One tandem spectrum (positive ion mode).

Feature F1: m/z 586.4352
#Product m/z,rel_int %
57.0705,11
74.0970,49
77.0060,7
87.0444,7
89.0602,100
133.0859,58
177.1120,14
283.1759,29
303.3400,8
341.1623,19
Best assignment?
Fragments with one fitting formula: 133.0859 C6H13O3+, 89.0602 C4H9O2+, 87.0444 C4H7O2+, 74.0970 C4H12N+, 57.0705 C4H9+. Possible markers: 133.0859 (polyethylene glycol unit), 89.0602 (polyethylene glycol unit). Formula: undetermined. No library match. It comes off at 8.2 min.

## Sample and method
Mass spectrometer: Q Exactive HF
Preparation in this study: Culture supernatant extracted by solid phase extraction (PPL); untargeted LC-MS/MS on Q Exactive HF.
Sample metadata: extract: solid phase extraction (PPL); run type: medium control
Dataset: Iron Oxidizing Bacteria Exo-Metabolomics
Tags: Non-targeted Metabolomics, Iron Oxidizing Bacteria, Exo-Metabolome
Repository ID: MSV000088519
